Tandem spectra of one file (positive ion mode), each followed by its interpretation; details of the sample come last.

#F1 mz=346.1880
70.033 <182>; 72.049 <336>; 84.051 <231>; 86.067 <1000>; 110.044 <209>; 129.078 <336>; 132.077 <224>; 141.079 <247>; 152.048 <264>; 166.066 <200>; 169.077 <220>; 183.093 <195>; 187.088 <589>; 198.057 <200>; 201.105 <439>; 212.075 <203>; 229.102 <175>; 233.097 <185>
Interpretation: No formula scored well. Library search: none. Retention time: 140 s.

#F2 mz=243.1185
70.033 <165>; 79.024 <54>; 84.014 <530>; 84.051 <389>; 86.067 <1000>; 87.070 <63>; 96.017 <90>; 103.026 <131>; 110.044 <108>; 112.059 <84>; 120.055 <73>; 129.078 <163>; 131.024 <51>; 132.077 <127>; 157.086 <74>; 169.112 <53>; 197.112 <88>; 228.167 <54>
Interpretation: No formula scored well. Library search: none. Retention time: 141 s.

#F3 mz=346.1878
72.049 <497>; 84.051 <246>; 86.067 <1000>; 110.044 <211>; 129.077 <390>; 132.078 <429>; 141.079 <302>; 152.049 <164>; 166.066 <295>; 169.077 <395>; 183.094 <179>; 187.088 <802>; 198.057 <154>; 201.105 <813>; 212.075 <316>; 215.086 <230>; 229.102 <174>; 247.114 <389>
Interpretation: No formula scored well. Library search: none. Retention time: 144 s.

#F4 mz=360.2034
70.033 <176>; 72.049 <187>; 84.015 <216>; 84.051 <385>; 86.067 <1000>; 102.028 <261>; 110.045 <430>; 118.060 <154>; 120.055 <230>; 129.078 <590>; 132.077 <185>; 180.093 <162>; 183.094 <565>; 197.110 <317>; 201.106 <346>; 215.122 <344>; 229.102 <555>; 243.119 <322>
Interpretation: By mass alone: 120.055 C6H6N3+. No formula scored well. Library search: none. Retention time: 146 s.

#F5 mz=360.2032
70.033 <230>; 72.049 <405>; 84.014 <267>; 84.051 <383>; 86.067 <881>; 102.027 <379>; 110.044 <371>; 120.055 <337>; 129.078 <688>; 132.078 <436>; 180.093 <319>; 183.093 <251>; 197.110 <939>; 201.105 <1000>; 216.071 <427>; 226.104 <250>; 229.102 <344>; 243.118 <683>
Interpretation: By mass alone: 120.055 C6H6N3+. No formula scored well. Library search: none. Retention time: 149 s.

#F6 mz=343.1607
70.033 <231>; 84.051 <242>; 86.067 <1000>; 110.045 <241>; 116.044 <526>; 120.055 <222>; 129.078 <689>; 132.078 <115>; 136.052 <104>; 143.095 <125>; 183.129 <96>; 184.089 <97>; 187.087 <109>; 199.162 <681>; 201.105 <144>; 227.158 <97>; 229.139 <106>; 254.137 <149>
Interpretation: By mass alone: 120.055 C6H6N3+. No formula scored well. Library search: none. Retention time: 150 s.

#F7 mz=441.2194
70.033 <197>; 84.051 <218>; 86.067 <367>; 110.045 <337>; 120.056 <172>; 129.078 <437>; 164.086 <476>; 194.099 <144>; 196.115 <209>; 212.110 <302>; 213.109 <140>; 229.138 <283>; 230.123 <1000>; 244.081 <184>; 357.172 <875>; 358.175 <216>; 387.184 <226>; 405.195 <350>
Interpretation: By mass alone: 120.056 C6H6N3+. No formula scored well. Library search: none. Retention time: 154 s.

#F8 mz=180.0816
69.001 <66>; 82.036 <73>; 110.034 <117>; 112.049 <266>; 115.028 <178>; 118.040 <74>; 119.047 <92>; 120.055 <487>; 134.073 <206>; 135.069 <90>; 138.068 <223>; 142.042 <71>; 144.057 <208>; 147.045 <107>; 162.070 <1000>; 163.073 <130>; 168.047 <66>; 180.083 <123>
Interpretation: Precursor loses H2O to 162.070. No formula scored well. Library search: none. Retention time: 158 s.

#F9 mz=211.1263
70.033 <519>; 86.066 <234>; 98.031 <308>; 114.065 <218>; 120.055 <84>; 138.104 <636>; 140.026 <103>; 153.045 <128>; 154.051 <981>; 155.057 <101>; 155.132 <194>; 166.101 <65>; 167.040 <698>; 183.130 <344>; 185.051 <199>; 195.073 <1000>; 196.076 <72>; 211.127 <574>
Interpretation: By mass alone: 114.065 C4H8N3O+. No formula scored well. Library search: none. Retention time: 160 s.

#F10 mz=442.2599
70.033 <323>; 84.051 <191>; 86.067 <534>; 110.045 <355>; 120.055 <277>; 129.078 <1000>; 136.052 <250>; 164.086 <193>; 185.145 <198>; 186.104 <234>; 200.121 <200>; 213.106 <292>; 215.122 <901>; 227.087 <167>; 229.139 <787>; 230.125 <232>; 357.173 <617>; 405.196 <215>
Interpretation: By mass alone: 120.055 C6H6N3+. No formula scored well. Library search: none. Retention time: 161 s.

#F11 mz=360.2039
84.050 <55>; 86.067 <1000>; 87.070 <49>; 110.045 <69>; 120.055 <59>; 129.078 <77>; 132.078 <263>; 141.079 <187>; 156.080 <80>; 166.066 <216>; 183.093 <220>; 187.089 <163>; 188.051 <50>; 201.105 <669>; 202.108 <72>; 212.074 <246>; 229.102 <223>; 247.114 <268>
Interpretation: By mass alone: 156.080 C11H10N+, 120.055 C6H6N3+. No formula scored well. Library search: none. Retention time: 161 s.

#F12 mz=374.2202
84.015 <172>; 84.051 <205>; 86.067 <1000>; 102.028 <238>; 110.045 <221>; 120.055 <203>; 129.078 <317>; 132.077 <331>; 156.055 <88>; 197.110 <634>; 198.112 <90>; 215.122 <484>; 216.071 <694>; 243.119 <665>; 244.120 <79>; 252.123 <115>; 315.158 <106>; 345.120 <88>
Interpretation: By mass alone: 156.055 C9H6N3+, 120.055 C6H6N3+. No formula scored well. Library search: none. Retention time: 165 s.

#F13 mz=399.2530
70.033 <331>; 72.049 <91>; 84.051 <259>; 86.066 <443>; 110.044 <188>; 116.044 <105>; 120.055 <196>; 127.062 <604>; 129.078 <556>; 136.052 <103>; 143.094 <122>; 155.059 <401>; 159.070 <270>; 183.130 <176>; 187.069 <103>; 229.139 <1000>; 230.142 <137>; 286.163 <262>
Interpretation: By mass alone: 120.055 C6H6N3+. No formula scored well. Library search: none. Retention time: 171 s.

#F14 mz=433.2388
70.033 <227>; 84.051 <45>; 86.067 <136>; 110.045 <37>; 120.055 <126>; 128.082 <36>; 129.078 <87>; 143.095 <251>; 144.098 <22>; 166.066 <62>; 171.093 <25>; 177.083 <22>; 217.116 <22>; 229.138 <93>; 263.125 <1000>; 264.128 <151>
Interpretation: By mass alone: 166.066 C12H8N+, 120.055 C6H6N3+. No formula scored well. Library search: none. Retention time: 186 s.

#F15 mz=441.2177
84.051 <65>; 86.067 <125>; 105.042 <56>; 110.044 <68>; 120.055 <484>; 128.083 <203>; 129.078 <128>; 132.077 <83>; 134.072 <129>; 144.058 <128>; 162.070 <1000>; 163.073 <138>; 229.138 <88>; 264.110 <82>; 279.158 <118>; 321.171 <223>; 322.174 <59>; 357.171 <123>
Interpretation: By mass alone: 120.055 C6H6N3+. Tentative formulas, best first: C20H33N4O5S+ (score 0.09, explains 85%). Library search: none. Retention time: 189 s.

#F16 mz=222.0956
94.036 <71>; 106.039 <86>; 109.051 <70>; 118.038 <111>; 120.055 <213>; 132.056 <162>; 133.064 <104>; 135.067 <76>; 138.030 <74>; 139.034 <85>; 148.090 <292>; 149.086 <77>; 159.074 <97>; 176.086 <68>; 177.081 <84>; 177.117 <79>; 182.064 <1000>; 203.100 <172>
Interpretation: No formula scored well. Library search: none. Retention time: 196 s.

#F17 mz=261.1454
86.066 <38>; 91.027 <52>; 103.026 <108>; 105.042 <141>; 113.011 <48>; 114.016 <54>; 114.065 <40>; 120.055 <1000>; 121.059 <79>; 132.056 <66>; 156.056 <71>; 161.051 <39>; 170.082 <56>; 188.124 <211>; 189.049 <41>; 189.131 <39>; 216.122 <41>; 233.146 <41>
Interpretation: By mass alone: 170.082 C8H12NO3+, 120.055 C6H6N3+. No formula scored well. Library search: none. Retention time: 201 s.

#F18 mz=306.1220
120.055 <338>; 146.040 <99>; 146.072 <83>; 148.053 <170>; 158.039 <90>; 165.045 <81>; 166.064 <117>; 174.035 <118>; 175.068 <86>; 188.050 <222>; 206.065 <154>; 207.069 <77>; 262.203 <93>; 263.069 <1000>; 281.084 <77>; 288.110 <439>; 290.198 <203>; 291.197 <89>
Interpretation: Precursor loses H2O to 288.110. By mass alone: 120.055 C6H6N3+. No formula scored well. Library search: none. Retention time: 211 s.

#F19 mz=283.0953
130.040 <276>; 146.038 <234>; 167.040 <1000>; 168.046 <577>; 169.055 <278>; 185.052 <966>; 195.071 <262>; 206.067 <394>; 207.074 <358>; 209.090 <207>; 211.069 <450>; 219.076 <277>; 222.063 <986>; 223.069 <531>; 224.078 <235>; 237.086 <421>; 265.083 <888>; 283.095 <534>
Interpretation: By mass alone: 130.040 C7H4N3+. No formula scored well. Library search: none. Retention time: 219 s.

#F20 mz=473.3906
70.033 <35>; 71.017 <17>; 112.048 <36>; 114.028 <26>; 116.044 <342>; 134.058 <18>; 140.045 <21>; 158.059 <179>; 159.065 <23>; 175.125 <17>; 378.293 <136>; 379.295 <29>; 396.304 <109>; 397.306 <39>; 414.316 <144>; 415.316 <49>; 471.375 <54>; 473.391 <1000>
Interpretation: Precursor loses C3H9N to 414.316. By mass alone: 140.045 C5H6N3O2+. No formula scored well. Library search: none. Retention time: 240 s.

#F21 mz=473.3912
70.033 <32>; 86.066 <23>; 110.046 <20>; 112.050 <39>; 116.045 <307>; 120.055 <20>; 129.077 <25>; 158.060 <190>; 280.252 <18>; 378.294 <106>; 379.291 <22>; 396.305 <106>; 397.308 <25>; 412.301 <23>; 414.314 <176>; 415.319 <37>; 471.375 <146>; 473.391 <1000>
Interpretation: By mass alone: 120.055 C6H6N3+, 112.050 C4H6N3O+. No formula scored well. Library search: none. Retention time: 242 s.

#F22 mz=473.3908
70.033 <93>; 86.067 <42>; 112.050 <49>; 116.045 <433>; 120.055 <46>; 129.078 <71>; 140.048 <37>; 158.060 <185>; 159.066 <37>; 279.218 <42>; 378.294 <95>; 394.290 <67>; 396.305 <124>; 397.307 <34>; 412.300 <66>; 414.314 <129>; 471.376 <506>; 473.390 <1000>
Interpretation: By mass alone: 120.055 C6H6N3+, 112.050 C4H6N3O+. No formula scored well. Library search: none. Retention time: 243 s.

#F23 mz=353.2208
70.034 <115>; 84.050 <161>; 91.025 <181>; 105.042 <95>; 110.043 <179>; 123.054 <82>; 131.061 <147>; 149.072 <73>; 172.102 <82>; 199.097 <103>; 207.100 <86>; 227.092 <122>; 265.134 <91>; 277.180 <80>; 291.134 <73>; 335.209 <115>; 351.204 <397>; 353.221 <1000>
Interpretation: Precursor loses H2O to 335.209. No formula scored well. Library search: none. Retention time: 245 s.

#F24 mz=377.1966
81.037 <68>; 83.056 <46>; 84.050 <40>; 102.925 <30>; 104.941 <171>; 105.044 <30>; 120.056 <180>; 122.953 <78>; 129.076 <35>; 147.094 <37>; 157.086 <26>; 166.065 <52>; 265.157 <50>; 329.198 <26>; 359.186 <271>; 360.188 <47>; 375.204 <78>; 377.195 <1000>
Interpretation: Precursor loses H2O to 359.186. By mass alone: 157.086 C8H13O3+. No formula scored well. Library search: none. Retention time: 255 s.

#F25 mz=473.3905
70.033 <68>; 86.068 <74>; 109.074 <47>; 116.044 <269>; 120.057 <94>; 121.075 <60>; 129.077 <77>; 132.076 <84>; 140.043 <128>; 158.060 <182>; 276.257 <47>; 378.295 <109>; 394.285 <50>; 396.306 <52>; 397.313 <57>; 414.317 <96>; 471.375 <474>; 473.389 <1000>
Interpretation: Precursor loses C3H9N to 414.317. No formula scored well. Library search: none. Retention time: 256 s.

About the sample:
Instrument: impact HD
Extract: 50% methanol in water
Medium: ISP2 agar
Run type: medium control
Method: C18 reversed phase, positive ESI, Q-TOF (impact HD)
Data set: Amycolatopsis sp AA4 - small dataset
